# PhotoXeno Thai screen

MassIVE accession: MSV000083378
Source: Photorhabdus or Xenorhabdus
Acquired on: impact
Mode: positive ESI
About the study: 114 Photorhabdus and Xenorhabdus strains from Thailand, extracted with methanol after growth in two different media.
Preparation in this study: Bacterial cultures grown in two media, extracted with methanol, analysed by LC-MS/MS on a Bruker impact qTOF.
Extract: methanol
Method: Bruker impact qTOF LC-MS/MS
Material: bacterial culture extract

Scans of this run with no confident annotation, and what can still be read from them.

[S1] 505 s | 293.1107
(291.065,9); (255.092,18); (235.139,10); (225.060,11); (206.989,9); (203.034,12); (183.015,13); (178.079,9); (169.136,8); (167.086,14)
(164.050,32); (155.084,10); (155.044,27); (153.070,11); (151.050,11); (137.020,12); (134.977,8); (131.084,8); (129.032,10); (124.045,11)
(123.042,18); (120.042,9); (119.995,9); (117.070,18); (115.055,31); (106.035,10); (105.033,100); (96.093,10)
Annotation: Tentative formulas, best first: C14H17N2O5+ 0.54. The first would be C14H16N2O5 as [M+H]+. If C14H17N2O5+: peaks explained: 203.034 C11H7O4+, 167.086 C13H11+, 155.084 C12H11+, 155.044 C6H7N2O3+, 153.070 C12H9+, 151.050 C7H7N2O2+, 137.020 C2H5N2O5+, 131.084 C10H11+, 129.032 C9H5O+, 123.042 C7H7O2+, 120.042 C7H6NO+, 117.070 C9H9+, 115.055 C9H7+, 105.033 C7H5O+. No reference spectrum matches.

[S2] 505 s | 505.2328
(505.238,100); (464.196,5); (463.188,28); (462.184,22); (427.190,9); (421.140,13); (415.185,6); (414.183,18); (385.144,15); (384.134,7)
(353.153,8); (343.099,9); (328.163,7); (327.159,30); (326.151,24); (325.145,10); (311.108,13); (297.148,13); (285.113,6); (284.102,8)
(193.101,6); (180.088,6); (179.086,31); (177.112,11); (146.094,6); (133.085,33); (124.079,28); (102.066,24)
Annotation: Mass differences fit C3H6 to 463.188, C6H6 to 427.190. Tentative formulas, best first: C34H33O4+ 0.28. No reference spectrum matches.

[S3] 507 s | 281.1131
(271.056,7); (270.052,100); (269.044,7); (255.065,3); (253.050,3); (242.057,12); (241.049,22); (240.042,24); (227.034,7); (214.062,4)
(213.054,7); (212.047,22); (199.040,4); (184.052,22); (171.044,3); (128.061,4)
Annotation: Likely metal adduct ion.

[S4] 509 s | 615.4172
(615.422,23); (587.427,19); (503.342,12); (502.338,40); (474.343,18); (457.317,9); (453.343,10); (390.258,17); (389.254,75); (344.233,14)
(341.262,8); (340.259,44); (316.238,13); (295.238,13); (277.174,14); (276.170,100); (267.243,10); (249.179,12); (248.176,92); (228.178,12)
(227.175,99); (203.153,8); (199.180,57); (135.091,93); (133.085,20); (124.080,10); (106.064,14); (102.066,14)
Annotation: Likely GameXPeptide F, CC(C)CC1NC(=O)C(Cc2ccc(N)cc2)NC(=O)C(CC(C)C)NC(=O)C(CC(C)C)NC(=O)C(CC(C)C)NC1=O or a close isomer (C33H54N6O5, [M+H]+). Class: Carboxylic acids and derivatives.
Possible structures for C33H54N6O5 [M+H]+ (probability): GameXPeptide F, CC(C)CC1NC(=O)C(Cc2ccc(N)cc2)NC(=O)C(CC(C)C)NC(=O)C(CC(C)C)NC(=O)C(CC(C)C)NC1=O 0.73 | not listed 0.27
Peaks: m/z 102.066 C3H8N3O+ | m/z 106.064 C7H8N+ | m/z 135.091 C8H11N2+ | m/z 199.180 C11H23N2O+ | m/z 203.153 C13H19N2+ | m/z 227.175 C12H23N2O2+ | m/z 248.176 C14H22N3O+ | m/z 267.243 C16H31N2O+ | m/z 316.238 C19H30N3O+ | m/z 344.233 C20H30N3O2+ | m/z 389.254 C21H33N4O3+ | m/z 587.427 C32H55N6O4+ (loss of CO) | m/z 615.422 C33H55N6O5+ precursor

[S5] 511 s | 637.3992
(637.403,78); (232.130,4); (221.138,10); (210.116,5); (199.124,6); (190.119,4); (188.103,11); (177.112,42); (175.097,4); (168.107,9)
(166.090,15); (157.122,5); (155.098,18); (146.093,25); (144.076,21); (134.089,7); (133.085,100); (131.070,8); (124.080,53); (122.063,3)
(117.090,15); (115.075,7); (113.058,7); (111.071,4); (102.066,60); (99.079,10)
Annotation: Tentatively GameXPeptide F, CC(C)CC1NC(=O)C(Cc2ccc(N)cc2)NC(=O)C(CC(C)C)NC(=O)C(CC(C)C)NC(=O)C(CC(C)C)NC1=O or a related isomer (C33H54N6O5, [M+Na]+). Class: Carboxylic acids and derivatives. This ion alone may not settle the call.
Peaks: m/z 99.079 C6H11O+ | m/z 102.066 C3H8N3O+ | m/z 115.075 C6H11O2+ | m/z 117.090 C6H13O2+ | m/z 131.070 C6H11O3+ | m/z 157.122 C9H17O2+ | m/z 199.124 C13H15N2+ | m/z 210.116 C5H16N5O4+ | m/z 637.403 C33H54N6NaO5+ precursor

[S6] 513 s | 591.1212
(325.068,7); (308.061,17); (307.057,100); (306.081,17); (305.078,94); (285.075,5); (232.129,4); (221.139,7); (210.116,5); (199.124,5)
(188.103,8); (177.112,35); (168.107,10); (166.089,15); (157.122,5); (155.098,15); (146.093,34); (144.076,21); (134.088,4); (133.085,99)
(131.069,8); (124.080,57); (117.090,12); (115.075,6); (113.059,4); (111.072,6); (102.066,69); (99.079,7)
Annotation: The ion is C32H24NaO10+.

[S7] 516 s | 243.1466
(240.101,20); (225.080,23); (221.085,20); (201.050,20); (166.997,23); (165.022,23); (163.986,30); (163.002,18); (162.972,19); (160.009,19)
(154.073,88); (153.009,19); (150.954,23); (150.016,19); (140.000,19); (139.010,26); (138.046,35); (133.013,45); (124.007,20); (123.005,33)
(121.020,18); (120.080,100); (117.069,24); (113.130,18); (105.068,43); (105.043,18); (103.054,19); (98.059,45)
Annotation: Tentative composition C15H19N2O+. A better scan would help confirm this. Much of the strong signal is not assigned to this ion.

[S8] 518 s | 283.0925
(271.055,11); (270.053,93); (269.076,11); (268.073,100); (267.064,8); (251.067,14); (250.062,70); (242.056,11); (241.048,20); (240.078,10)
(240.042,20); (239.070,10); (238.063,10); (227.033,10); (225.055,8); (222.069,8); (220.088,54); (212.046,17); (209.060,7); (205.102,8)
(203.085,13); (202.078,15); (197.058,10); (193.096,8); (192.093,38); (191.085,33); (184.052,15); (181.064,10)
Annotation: Mass differences fit C3H6 to 241.048, C4H8 to 227.033. Formula: undetermined. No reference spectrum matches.

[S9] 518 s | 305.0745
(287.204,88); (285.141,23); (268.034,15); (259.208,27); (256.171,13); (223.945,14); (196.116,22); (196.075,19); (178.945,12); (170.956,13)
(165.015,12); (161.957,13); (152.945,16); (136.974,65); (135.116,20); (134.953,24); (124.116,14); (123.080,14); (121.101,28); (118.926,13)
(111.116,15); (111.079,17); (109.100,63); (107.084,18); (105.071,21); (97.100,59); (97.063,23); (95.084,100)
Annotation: Small ions: 111.116 C8H15+, 97.100 C7H13+. Formula: undetermined. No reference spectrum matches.

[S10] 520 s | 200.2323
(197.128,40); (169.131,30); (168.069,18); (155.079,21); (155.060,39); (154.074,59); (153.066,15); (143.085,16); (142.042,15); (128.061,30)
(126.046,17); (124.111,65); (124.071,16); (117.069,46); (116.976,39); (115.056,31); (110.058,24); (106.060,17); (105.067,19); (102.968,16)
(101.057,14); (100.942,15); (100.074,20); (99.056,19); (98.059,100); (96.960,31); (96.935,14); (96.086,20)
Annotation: Formula: undetermined. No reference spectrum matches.

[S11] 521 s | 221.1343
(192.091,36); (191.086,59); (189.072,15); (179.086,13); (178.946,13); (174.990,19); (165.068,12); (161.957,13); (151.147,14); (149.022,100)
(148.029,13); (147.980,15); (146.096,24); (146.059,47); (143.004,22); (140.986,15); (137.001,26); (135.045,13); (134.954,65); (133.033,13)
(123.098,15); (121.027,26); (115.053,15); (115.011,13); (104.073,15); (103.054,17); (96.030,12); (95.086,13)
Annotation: Mass differences fit C3H6 to 179.086. Small ions: 95.086 C7H11+. Formula: undetermined. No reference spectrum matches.

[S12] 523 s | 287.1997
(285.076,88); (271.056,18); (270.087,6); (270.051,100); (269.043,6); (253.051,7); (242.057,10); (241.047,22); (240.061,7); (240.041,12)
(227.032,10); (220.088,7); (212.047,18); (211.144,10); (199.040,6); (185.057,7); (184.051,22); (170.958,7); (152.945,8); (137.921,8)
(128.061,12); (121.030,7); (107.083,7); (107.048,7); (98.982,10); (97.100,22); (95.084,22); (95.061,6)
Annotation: Small ions: 97.100 C7H13+, 95.061 C5H7N2+. Formula: undetermined. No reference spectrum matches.

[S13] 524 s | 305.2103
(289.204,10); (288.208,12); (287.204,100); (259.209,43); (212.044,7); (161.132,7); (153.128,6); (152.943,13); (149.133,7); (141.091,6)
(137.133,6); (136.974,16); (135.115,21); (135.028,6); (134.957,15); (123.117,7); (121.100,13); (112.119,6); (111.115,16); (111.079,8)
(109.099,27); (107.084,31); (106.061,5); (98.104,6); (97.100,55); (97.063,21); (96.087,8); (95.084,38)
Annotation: Tentative composition C19H29O3+. A better scan would help confirm this.
Peaks: m/z 95.084 C7H11+ | m/z 97.063 C6H9O+ | m/z 97.100 C7H13+ | m/z 107.084 C8H11+ | m/z 109.099 C8H13+ | m/z 111.079 C7H11O+ | m/z 111.115 C8H15+ | m/z 121.100 C9H13+ | m/z 123.117 C9H15+ | m/z 135.115 C10H15+ | m/z 137.133 C10H17+ | m/z 141.091 C8H13O2+ | m/z 149.133 C11H17+ | m/z 153.128 C10H17O+ | m/z 161.132 C12H17+

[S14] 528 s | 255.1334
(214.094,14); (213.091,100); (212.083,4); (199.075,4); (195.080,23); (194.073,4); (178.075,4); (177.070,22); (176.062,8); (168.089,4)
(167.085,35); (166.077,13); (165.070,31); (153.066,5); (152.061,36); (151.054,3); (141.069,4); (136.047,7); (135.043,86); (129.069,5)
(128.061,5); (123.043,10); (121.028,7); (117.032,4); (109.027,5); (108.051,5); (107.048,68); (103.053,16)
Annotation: Tentative formulas, best first: C17H19O2+ 0.37. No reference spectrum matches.

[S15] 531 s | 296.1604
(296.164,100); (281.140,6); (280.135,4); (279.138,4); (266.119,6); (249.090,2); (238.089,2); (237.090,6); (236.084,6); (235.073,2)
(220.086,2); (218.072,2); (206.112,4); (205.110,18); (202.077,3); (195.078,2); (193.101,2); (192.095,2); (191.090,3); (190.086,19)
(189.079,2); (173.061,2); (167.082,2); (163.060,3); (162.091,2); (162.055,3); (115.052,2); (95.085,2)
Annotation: Tentative formulas, best first: C19H22NO2+ 0.47. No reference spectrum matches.

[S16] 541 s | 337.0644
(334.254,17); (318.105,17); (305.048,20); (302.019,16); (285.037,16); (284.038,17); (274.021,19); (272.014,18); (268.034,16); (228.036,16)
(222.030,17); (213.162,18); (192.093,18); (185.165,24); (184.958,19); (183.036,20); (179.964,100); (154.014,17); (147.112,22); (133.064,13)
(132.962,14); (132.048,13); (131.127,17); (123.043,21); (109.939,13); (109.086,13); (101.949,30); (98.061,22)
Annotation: Tentative composition C17H14NaO6+. This ion alone may not settle the call. Much of the strong signal is not assigned to this ion.

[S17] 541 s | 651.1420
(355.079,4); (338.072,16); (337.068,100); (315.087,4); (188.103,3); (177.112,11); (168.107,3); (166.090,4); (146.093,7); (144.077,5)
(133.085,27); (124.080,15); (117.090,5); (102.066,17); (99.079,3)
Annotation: Tentative composition C34H28NaO12+.
Peaks: m/z 117.090 C6H13O2+

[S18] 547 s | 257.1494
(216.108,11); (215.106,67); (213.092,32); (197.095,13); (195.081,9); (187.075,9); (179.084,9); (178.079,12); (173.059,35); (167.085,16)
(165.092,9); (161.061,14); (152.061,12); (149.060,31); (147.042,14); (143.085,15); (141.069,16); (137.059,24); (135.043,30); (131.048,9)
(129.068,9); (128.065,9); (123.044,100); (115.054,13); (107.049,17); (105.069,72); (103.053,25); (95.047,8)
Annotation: Tentative formulas, best first: C17H21O2+ 0.39. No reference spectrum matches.

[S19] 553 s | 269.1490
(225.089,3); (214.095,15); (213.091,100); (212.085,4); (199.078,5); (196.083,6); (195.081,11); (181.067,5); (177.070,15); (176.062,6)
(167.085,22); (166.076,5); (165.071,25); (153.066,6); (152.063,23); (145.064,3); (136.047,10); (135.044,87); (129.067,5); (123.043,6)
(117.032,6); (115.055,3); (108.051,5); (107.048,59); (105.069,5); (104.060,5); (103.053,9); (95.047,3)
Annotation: Tentative composition C18H21O2+. A better scan would help confirm this.
Peaks: m/z 103.053 C8H7+ | m/z 105.069 C8H9+ | m/z 107.048 C7H7O+ | m/z 117.032 C8H5O+ | m/z 123.043 C7H7O2+ | m/z 135.044 C8H7O2+ | m/z 167.085 C13H11+ | m/z 195.081 C14H11O+ (loss of C4H10O) | m/z 213.091 C14H13O2+ (loss of C4H8)
